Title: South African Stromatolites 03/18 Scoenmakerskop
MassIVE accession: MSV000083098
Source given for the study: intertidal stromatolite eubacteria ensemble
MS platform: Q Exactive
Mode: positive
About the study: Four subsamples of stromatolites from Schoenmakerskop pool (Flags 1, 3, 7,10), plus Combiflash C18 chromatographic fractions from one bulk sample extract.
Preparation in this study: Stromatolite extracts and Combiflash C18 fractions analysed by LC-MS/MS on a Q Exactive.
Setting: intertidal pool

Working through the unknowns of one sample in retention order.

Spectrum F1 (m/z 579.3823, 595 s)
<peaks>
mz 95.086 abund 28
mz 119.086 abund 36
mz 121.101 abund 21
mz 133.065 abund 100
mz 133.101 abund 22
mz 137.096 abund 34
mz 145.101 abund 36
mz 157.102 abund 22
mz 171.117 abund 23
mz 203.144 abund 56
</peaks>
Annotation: Tentative formulas, best first: C33H56O6P+, score 0.30; C40H51O3+, score 0.08. Small ions: 171.117 C13H15+, 157.102 C12H13+, 145.101 C11H13+, 137.096 C9H13O+, 133.101 C10H13+, 121.101 C9H13+, 119.086 C9H11+, 95.086 C7H11+.

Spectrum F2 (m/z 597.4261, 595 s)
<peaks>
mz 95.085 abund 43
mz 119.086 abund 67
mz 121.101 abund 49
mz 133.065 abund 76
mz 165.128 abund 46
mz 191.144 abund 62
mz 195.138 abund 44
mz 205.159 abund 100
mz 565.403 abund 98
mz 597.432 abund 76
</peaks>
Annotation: Small ions: 165.128 C11H17O+, 121.101 C9H13+, 119.086 C9H11+, 95.085 C7H11+.

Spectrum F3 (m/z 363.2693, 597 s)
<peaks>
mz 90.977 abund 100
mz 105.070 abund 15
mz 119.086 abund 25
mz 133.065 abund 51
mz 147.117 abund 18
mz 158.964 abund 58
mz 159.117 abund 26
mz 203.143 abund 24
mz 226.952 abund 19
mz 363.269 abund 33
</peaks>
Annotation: Likely formula C26H34O ([M+H]+, ion C26H35O+). A better scan would help confirm this. Estimated probability 0.72.
Annotated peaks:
  363.269 C26H35O+ (precursor)
  203.143 C14H19O+ (loss of C12H16)
  159.117 C12H15+
  147.117 C11H15+
  133.065 C9H9O+
  119.086 C9H11+
  105.070 C8H9+
Candidates, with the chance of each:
  12% C=CC(C)=CC=CC=C(C)C=CC=C(C)C=CC1=C(C)C(=O)CCC1(C)C as [M+H]+ (in silico)
  3% C=CC(C)=CC=CC=C(C)C=CC=C(C)C=CC12OC1(C)CC(O)CC2(C)C as [M+H-H2O]+
  85% none of these

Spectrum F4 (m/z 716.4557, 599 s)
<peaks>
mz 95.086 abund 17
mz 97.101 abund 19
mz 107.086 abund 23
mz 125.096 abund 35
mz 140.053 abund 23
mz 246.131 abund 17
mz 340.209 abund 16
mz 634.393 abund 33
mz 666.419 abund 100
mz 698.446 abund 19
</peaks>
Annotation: Tentative formulas, best first: C41H66NO7S+, score 0.22. Mass differences fit H2O to 698.446. Small ions: 125.096 C8H13O+, 107.086 C8H11+, 97.101 C7H13+, 95.086 C7H11+.

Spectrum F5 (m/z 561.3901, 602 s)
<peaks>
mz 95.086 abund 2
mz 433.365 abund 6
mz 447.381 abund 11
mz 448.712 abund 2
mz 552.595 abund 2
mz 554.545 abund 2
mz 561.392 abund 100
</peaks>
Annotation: Tentative formulas, best first: C32H53N2O6+, score 0.37. Small ions: 95.086 C7H11+.

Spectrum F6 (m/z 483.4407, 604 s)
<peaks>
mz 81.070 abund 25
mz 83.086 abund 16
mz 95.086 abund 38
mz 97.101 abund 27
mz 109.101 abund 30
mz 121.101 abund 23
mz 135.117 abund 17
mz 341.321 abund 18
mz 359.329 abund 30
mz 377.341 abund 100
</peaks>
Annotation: Likely formula C30H58O4 ([M+H]+, ion C30H59O4+). A better scan would help confirm this. Estimated probability 0.77.
Annotated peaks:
  135.117 C10H15+
  121.101 C9H13+
  109.101 C8H13+
  97.101 C7H13+
  95.086 C7H11+
  83.086 C6H11+
  81.070 C6H9+

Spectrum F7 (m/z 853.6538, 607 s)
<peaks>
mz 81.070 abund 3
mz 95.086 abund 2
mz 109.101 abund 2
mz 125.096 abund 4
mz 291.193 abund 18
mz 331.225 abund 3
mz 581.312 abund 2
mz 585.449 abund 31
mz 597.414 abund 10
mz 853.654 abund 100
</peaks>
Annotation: Best ion formula, uncertain: C51H90NaO8+.
Annotated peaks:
  853.654 C51H90NaO8+ (precursor)
  597.414 C35H58NaO6+
  585.449 C35H62NaO5+
  331.225 C19H32NaO3+
  291.193 C16H28NaO3+
  125.096 C8H13O+
  109.101 C8H13+
  95.086 C7H11+
  81.070 C6H9+

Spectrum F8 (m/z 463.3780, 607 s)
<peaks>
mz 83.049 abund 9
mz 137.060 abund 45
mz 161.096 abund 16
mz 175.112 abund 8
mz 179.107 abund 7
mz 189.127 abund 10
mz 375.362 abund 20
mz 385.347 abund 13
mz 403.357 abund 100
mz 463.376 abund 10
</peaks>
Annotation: Best ion formula, uncertain: C29H51O4+. Estimated probability 0.80.
Annotated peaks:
  463.376 C29H51O4+ (precursor)
  403.357 C27H47O2+ (loss of C2H4O2)
  385.347 C27H45O+ (loss of C2H6O3)
  375.362 C26H47O+ (loss of C3H4O3)
  189.127 C13H17O+
  179.107 C11H15O2+
  175.112 C12H15O+
  161.096 C11H13O+
  137.060 C8H9O2+
  83.049 C5H7O+
